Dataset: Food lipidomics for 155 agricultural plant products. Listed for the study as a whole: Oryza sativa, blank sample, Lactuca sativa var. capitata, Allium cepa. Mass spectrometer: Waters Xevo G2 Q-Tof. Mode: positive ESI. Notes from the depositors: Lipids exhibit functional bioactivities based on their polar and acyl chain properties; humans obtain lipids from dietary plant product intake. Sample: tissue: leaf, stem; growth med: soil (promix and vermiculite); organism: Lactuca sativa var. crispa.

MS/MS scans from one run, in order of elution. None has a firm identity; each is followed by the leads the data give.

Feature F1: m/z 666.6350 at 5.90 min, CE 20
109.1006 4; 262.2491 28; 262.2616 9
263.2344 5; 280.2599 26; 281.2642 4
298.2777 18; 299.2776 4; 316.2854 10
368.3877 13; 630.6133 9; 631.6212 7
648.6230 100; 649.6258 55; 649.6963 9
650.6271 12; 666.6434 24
Composition C42H84NO4+; not identified further. A better scan would help confirm this.

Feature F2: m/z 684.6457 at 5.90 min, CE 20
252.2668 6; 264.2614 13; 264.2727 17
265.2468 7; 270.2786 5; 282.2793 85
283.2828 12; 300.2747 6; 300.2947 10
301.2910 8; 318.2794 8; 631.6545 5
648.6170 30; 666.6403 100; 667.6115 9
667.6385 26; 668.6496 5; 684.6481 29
Tentatively the lipid Cer 42:0;O4 (C42H85NO5, [M+H]+). Confidence 0.69.
Peak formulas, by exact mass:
252.2668: C17H34N+
270.2786: C17H36NO+
282.2793: C18H36NO+
301.2910: C22H37+
318.2794: C21H36NO+
666.6403: C42H84NO4+
684.6481: precursor

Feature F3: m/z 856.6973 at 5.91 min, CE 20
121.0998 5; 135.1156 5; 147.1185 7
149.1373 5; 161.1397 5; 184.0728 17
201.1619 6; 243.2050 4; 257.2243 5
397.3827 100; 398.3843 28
Tentatively CCCCCCC=CCC=CCCCCCCCC(=O)OCC1OC(OC2CCC3(C)C(=CCC4C3CCC3(C)C(C(C)CCC(C)C(C)C)CCC43)C2)C(O)C(O)C1O or a related isomer (C53H90O7, [M+NH4]+). Class: Steroids and steroid derivatives. Confidence 0.52.
Peak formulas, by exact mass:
135.1156: C10H15+
201.1619: C15H21+
257.2243: C19H29+
397.3827: C29H49+
Structure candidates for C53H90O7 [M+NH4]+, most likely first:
CCCCCCC=CCC=CCCCCCCC(=O)OCC1OC(OC2CCC3(C)C(=CCC4C3CCC3(C)C(C(C)CCC(CC)C(C)C)CCC43)C2)C(O)C(O)C1O 27%
CCCCCC=CCC=CCCCCCCCC(=O)OC1C(O)C(CO)OC(OC2CCC3(C)C(=CCC4C3CCC3(C)C(C(C)CCC(CC)C(C)C)CCC43)C2)C1O 13%
CCCCCCC=CCC=CCCCCCCCC(=O)OCC1OC(OC2CCC3(C)C(=CCC4C3CCC3(C)C(C(C)CCC(C)C(C)C)CCC43)C2)C(O)C(O)C1O 5%
other 55%

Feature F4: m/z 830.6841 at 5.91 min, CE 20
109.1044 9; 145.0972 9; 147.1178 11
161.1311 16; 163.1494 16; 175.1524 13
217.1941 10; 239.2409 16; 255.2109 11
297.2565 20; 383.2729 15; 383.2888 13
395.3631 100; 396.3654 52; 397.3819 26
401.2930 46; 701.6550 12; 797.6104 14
Composition C51H92NO7+; not identified further. Class: Steroids and steroid derivatives. Confidence 0.97.
Peak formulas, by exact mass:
147.1178: C11H15+
161.1311: C12H17+
163.1494: C12H19+
217.1941: C16H25+
255.2109: C19H27+
297.2565: C22H33+
383.2729: C29H35+
396.3654: C28H46N+
397.3819: C29H49+
701.6550: C50H85O+

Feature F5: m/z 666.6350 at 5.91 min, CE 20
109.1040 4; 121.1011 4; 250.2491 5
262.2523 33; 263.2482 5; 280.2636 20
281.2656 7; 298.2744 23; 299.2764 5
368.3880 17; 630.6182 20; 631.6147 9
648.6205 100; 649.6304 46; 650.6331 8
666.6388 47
Composition C42H84NO4+; not identified further. Class: Sphingolipids. Confidence 1.00.
Peak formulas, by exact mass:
262.2523: C18H32N+
280.2636: C18H34NO+
298.2744: C18H36NO2+
368.3880: C24H50NO+
630.6182: C42H80NO2+
666.6388: precursor

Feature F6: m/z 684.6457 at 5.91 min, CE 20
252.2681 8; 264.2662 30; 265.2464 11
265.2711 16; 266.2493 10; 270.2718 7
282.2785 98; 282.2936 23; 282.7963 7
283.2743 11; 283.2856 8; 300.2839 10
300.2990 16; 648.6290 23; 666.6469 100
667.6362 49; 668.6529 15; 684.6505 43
Composition C42H86NO5+; not identified further.

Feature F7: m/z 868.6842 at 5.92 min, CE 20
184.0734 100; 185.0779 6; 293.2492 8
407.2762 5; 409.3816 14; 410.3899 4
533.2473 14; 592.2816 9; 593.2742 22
Likely formula C50H94NO8P ([M+H]+, ion C50H95NO8P+). Class: Glycerophospholipids. Confidence 0.78.
Peak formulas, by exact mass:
184.0734: C5H15NO4P+
293.2492: C19H33O2+
409.3816: C30H49+

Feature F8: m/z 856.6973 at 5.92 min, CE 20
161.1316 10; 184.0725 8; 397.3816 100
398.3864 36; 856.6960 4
Tentatively CCCCCCC=CCC=CCCCCCCCC(=O)OCC1OC(OC2CCC3(C)C(=CCC4C3CCC3(C)C(C(C)CCC(C)C(C)C)CCC43)C2)C(O)C(O)C1O or a related isomer (C53H90O7, [M+NH4]+). Class: Steroids and steroid derivatives. Confidence 0.53.
Peak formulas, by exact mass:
161.1316: C12H17+
397.3816: C29H49+
856.6960: precursor
Structure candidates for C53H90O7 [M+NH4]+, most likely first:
CCCCCCC=CCC=CCCCCCCC(=O)OCC1OC(OC2CCC3(C)C(=CCC4C3CCC3(C)C(C(C)CCC(CC)C(C)C)CCC43)C2)C(O)C(O)C1O 27%
CCCCCC=CCC=CCCCCCCCC(=O)OC1C(O)C(CO)OC(OC2CCC3(C)C(=CCC4C3CCC3(C)C(C(C)CCC(CC)C(C)C)CCC43)C2)C1O 13%
CCCCCCC=CCC=CCCCCCCCC(=O)OCC1OC(OC2CCC3(C)C(=CCC4C3CCC3(C)C(C(C)CCC(C)C(C)C)CCC43)C2)C(O)C(O)C1O 5%
other 55%

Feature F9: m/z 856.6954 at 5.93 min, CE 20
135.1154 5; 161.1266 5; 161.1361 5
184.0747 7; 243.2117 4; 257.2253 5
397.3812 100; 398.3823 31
Tentatively CCCCCC=CCC=CCCCCCCCC(=O)OCC1OC(OC2CCC3(C)C(=CCC4C3CCC3(C)C(C(C)CCC(CC)C(C)C)CCC43)C2)C(O)C(O)C1O or a related isomer (C53H90O7, [M+NH4]+). Class: Steroids and steroid derivatives. Confidence 0.62.
Peak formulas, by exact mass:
135.1154: C10H15+
184.0747: C12H10NO+
243.2117: C18H27+
257.2253: C19H29+
397.3812: C29H49+
Structure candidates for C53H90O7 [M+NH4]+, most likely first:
CCCCCC=CCC=CCCCCCCCC(=O)OCC1OC(OC2CCC3(C)C(=CCC4C3CCC3(C)C(C(C)CCC(CC)C(C)C)CCC43)C2)C(O)C(O)C1O 62%
CCCCCC=CCC=CCCCCCCCC(=O)OC1C(O)C(CO)OC(OC2CCC3(C)C(=CCC4C3CCC3(C)C(C(C)CCC(CC)C(C)C)CCC43)C2)C1O 9%
other 29%

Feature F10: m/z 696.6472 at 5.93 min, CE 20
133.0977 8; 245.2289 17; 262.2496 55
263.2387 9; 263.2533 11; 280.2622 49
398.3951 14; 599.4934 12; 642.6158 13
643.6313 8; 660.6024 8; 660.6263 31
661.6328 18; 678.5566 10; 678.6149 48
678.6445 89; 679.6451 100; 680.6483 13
Likely formula C43H85NO5 ([M+H]+, ion C43H86NO5+). Confidence 0.93.
Peak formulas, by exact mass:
263.2387: C18H31O+
280.2622: C18H34NO+
642.6158: C43H80NO2+
660.6263: C43H82NO3+
678.6445: C43H84NO4+

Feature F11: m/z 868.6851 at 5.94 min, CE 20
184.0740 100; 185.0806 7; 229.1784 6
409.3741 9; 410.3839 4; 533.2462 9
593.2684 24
Likely formula C50H94NO8P ([M+H]+, ion C50H95NO8P+). Class: Glycerophospholipids. Confidence 0.81.
Peak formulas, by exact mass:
185.0806: C9H13O4+
229.1784: C13H25O3+

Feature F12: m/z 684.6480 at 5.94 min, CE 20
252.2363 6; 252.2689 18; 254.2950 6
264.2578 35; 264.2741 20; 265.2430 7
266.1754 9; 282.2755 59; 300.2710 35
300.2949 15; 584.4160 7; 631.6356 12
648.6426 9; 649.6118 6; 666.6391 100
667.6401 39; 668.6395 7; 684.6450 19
Probably Cer 42:0;O4, C42H85NO5, as [M+H]+.

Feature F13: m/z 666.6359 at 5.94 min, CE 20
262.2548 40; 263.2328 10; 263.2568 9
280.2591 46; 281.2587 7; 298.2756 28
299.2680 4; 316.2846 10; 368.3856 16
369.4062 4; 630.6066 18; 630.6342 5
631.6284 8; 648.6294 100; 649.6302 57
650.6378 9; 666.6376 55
Likely formula C42H83NO4 ([M+H]+, ion C42H84NO4+). A better scan would help confirm this. Confidence 0.82.
Peak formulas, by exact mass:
262.2548: C18H32N+
298.2756: C18H36NO2+
316.2846: C18H38NO3+
368.3856: C24H50NO+
369.4062: C25H53O+
648.6294: C42H82NO3+
666.6376: precursor

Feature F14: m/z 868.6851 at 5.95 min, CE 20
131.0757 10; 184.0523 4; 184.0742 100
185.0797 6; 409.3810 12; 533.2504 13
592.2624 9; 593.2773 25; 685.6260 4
Likely formula C50H94NO8P ([M+H]+, ion C50H95NO8P+). Class: Glycerophospholipids. Confidence 0.80.
Peak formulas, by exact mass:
409.3810: C30H49+

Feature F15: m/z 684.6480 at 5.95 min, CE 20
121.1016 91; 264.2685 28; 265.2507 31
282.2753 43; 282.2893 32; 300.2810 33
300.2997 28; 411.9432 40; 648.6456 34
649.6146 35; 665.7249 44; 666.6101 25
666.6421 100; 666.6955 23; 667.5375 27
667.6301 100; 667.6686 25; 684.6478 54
Tentative composition C42H86NO5+. Class: Sphingolipids. Confidence 0.81.
Peak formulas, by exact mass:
264.2685: C18H34N+
265.2507: C18H33O+
649.6146: C42H81O4+
666.6421: C42H84NO4+
667.6301: C42H83O5+
684.6478: precursor

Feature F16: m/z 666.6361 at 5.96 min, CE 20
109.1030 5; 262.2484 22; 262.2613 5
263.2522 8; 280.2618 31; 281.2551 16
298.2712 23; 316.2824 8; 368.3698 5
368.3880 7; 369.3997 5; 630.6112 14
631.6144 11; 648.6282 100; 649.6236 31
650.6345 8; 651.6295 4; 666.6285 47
Likely formula C42H83NO4 ([M+H]+, ion C42H84NO4+). A better scan would help confirm this. Confidence 0.82.
Peak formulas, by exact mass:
280.2618: C18H34NO+
298.2712: C18H36NO2+
316.2824: C18H38NO3+
368.3880: C24H50NO+
648.6282: C42H82NO3+

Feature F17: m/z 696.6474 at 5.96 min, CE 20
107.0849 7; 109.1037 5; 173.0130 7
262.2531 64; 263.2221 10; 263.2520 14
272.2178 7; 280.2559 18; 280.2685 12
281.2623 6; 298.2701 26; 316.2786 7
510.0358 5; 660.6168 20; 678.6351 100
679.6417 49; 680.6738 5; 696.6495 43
Likely formula C43H85NO5 ([M+H]+, ion C43H86NO5+). Class: Sphingolipids. Confidence 0.87.
Peak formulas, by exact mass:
107.0849: C8H11+
262.2531: C18H32N+
263.2221: C14H31O4+
678.6351: C43H84NO4+
696.6495: precursor

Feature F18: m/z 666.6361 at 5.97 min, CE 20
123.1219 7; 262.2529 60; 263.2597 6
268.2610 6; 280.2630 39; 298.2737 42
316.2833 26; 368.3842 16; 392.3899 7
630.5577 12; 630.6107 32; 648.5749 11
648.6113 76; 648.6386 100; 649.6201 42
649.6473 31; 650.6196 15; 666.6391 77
Tentative composition C42H84NO4+. Class: Sphingolipids. Confidence 0.84.
Peak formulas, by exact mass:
262.2529: C18H32N+
268.2610: C17H34NO+
280.2630: C18H34NO+
298.2737: C18H36NO2+
316.2833: C18H38NO3+
392.3899: C26H50NO+
666.6391: precursor

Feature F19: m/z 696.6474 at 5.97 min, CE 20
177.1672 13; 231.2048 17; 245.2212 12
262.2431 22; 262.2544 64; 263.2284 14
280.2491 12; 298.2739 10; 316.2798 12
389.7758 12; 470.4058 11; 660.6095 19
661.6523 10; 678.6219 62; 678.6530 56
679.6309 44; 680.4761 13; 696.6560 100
Composition C43H86NO5+; not identified further. A better scan would help confirm this.

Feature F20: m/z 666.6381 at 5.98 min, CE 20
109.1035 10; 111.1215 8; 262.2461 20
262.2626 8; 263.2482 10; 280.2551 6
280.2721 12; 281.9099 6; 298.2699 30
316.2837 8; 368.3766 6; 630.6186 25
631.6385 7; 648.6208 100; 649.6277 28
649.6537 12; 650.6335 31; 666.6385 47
Composition C42H84NO4+; not identified further.

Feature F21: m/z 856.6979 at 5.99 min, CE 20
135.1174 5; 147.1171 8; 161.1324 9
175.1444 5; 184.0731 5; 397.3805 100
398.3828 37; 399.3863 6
Tentatively CCCCCC=CCC=CCCCCCCCC(=O)OCC1OC(OC2CCC3(C)C(=CCC4C3CCC3(C)C(C(C)CCC(CC)C(C)C)CCC43)C2)C(O)C(O)C1O or a related isomer (C53H90O7, [M+NH4]+). Class: Steroids and steroid derivatives. Confidence 0.63.
Peak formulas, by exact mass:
135.1174: C10H15+
147.1171: C11H15+
161.1324: C12H17+
397.3805: C29H49+
Structure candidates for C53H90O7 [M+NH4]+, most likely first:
CCCCCC=CCC=CCCCCCCCC(=O)OCC1OC(OC2CCC3(C)C(=CCC4C3CCC3(C)C(C(C)CCC(CC)C(C)C)CCC43)C2)C(O)C(O)C1O 63%
CCCCCC=CCC=CCCCCCCCC(=O)OC1C(O)C(CO)OC(OC2CCC3(C)C(=CCC4C3CCC3(C)C(C(C)CCC(CC)C(C)C)CCC43)C2)C1O 9%
other 28%

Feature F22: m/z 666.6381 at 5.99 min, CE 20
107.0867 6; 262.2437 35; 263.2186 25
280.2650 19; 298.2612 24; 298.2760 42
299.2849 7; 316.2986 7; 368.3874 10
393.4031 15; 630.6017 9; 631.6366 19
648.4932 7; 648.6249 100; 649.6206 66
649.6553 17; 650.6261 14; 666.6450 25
Likely formula C42H83NO4 ([M+H]+, ion C42H84NO4+).

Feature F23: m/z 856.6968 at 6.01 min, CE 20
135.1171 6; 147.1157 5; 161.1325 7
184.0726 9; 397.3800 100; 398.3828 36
Tentatively CCCCCCC=CCC=CCCCCCCCC(=O)OCC1OC(OC2CCC3(C)C(=CCC4C3CCC3(C)C(C(C)CCC(C)C(C)C)CCC43)C2)C(O)C(O)C1O or a related isomer (C53H90O7, [M+NH4]+). Class: Steroids and steroid derivatives. Confidence 0.53.
Peak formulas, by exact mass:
135.1171: C10H15+
147.1157: C11H15+
161.1325: C12H17+
397.3800: C29H49+
Structure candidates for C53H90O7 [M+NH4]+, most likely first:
CCCCCCC=CCC=CCCCCCCC(=O)OCC1OC(OC2CCC3(C)C(=CCC4C3CCC3(C)C(C(C)CCC(CC)C(C)C)CCC43)C2)C(O)C(O)C1O 27%
CCCCCC=CCC=CCCCCCCCC(=O)OC1C(O)C(CO)OC(OC2CCC3(C)C(=CCC4C3CCC3(C)C(C(C)CCC(CC)C(C)C)CCC43)C2)C1O 13%
CCCCCCC=CCC=CCCCCCCCC(=O)OCC1OC(OC2CCC3(C)C(=CCC4C3CCC3(C)C(C(C)CCC(C)C(C)C)CCC43)C2)C(O)C(O)C1O 5%
other 55%

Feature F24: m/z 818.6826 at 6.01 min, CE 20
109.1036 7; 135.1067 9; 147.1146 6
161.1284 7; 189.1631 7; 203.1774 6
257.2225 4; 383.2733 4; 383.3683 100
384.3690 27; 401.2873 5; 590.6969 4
Tentatively CCCCCCCCCCCCCCCC(=O)OCC1OC(OC2CCC3(C)C(=CCC4C3CCC3(C)C(C(C)CCC(C)C(C)C)CCC43)C2)C(O)C(O)C1O or a related isomer (C50H88O7, [M+NH4]+). Class: Steroids and steroid derivatives. Confidence 0.60.
Peak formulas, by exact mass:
189.1631: C14H21+
203.1774: C15H23+
383.2733: C29H35+
383.3683: C28H47+
Structure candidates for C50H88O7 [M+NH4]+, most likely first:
CCCCCCCCCCCCCCCC(=O)OCC1OC(OC2CCC3(C)C(=CCC4C3CCC3(C)C(C(C)CCC(C)C(C)C)CCC43)C2)C(O)C(O)C1O 60%
CCCCCCCCCCCCCCCCC(=O)OCC1OC(OC2CCC3(C)C(=CCC4C3CCC3(C)C(C(C)CCCC(C)C)CCC43)C2)C(O)C(O)C1O 11%
other 29%

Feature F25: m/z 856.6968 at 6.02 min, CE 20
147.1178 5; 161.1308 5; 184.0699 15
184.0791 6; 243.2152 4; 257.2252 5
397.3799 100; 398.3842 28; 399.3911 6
Tentatively CCCCCCC=CCC=CCCCCCCCC(=O)OCC1OC(OC2CCC3(C)C(=CCC4C3CCC3(C)C(C(C)CCC(C)C(C)C)CCC43)C2)C(O)C(O)C1O or a related isomer (C53H90O7, [M+NH4]+). Class: Steroids and steroid derivatives. Confidence 0.52.
Peak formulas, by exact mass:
147.1178: C11H15+
257.2252: C19H29+
397.3799: C29H49+
Structure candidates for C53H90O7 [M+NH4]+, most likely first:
CCCCCCC=CCC=CCCCCCCC(=O)OCC1OC(OC2CCC3(C)C(=CCC4C3CCC3(C)C(C(C)CCC(CC)C(C)C)CCC43)C2)C(O)C(O)C1O 27%
CCCCCC=CCC=CCCCCCCCC(=O)OC1C(O)C(CO)OC(OC2CCC3(C)C(=CCC4C3CCC3(C)C(C(C)CCC(CC)C(C)C)CCC43)C2)C1O 13%
CCCCCCC=CCC=CCCCCCCCC(=O)OCC1OC(OC2CCC3(C)C(=CCC4C3CCC3(C)C(C(C)CCC(C)C(C)C)CCC43)C2)C(O)C(O)C1O 5%
other 55%
